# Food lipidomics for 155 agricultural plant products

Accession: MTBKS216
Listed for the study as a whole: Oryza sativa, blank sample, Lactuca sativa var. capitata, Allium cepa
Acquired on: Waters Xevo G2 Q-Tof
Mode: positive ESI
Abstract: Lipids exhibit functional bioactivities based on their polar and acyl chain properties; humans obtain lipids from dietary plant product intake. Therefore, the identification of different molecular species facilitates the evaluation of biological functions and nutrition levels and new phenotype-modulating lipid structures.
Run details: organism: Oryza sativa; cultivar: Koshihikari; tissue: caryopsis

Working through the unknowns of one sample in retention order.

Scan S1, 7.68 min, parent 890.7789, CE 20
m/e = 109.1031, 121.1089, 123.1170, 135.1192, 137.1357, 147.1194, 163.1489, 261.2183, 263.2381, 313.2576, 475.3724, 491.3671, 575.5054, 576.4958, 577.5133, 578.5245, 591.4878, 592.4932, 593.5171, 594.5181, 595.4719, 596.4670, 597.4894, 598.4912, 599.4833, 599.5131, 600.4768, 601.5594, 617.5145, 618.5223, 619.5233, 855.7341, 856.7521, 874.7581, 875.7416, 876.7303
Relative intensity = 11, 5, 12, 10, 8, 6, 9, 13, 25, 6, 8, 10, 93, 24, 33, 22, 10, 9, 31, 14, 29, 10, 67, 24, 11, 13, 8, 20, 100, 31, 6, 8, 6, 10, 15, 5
annotation = -, -, C9H15+, -, -, -, C12H19+, -, C18H31O+, -, -, -, C37H67O4+, -, -, -, C36H65NO5+•, C36H66NO5+, C37H69O5+, -, -, C35H64O7+•, -, -, -, -, -, -, C39H69O5+, C39H70O5+•, -, -, -, C55H102O7+•, -, -
Interpretation: Likely formula C55H100O7 ([M+NH4]+, ion C55H104NO7+). Likely class: Glycerolipids.

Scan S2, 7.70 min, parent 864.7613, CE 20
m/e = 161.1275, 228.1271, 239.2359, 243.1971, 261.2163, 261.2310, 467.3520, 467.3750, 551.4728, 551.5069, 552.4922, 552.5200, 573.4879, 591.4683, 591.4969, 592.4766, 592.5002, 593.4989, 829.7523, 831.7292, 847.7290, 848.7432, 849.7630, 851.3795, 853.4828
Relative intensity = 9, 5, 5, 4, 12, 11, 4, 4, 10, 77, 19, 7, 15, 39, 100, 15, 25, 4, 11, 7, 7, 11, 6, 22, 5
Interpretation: Best ion formula, uncertain: C53H102NO7+.

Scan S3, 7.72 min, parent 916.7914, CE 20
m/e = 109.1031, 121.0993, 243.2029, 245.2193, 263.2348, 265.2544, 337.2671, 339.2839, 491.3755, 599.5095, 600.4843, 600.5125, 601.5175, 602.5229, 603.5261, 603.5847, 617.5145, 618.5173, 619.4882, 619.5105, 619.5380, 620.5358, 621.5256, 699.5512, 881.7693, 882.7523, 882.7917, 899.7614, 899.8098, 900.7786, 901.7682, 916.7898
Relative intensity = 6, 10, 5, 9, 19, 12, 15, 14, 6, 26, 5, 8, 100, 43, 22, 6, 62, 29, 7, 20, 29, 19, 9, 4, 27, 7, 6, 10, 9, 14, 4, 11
annotation = -, -, -, -, -, -, -, -, -, -, C34H66NO7+, -, C39H69O4+, -, -, -, C39H69O5+, -, -, -, -, C39H72O5+•, -, -, -, C56H100NO6+ (CH6O lost), -, -, -, C57H104O7+•, -, precursor
Interpretation: Composition C57H106NO7+; not identified further. Likely class: Glycerolipids. A better scan would help confirm this.

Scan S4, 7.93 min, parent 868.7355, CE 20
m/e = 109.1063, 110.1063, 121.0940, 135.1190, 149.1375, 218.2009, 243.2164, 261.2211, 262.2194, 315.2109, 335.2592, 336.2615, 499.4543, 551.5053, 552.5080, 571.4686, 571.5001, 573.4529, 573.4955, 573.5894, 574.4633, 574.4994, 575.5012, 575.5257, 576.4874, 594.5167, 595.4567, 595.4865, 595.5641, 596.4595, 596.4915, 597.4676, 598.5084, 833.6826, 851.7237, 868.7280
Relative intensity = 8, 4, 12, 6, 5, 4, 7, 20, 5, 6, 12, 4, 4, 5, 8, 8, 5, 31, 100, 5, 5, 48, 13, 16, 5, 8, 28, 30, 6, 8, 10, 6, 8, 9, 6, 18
annotation = -, -, -, -, -, -, -, C18H29O+, -, C24H27+, C21H35O3+, -, -, C35H67O4+, -, -, -, C36H61O5+, -, -, -, -, -, C34H71O6+, -, -, C38H61NO4+•, -, C38H75O4+, -, -, -, -, -, -, -
Interpretation: Composition C55H98NO6+; not identified further. A better scan would help confirm this.

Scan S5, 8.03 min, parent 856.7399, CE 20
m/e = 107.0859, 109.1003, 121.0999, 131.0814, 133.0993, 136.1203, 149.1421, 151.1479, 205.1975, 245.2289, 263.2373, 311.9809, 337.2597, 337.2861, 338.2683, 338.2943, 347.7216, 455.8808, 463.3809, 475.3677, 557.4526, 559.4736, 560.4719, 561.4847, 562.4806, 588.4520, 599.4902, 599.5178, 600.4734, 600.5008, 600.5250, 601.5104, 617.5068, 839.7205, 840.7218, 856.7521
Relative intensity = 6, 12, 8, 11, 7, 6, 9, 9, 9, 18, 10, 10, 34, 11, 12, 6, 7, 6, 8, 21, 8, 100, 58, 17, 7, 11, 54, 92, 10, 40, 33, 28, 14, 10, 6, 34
annotation = C8H11+, C8H13+, -, -, -, -, -, C11H19+, -, -, C18H31O+, -, C17H37O6+, -, C20H36NO3+, -, -, -, -, C29H49NO4+•, -, C36H63O4+, -, C36H65O4+, C35H64NO4+, -, C38H65NO4+•, -, C38H64O5+•, C38H66NO4+, -, -, -, -, -, -
Interpretation: Best ion formula, uncertain: C54H98NO6+.

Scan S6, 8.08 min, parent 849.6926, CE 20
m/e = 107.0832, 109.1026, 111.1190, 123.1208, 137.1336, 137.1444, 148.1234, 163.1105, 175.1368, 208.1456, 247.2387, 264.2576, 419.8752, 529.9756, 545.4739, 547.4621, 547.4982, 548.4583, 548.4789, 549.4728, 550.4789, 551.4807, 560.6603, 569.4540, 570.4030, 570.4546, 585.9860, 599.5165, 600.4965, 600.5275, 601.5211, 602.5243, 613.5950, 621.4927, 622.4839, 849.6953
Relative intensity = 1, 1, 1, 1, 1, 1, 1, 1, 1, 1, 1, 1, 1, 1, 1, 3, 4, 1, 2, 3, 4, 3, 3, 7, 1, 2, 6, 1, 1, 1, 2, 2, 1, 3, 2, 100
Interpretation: Composition C53H94NaO6+; not identified further. This ion alone may not settle the call.

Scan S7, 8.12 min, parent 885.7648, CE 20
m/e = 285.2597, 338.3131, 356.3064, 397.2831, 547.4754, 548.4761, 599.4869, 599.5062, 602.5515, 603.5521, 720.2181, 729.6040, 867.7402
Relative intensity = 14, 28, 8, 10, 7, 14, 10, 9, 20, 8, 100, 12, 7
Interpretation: Composition C55H101N2O6+; not identified further. This ion alone may not settle the call. Some main peaks are unassigned, so the spectrum may be mixed.

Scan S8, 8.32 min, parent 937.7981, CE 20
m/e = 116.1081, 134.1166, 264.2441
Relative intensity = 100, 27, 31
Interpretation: Best ion formula, uncertain: C59H105N2O6+. This ion alone may not settle the call.
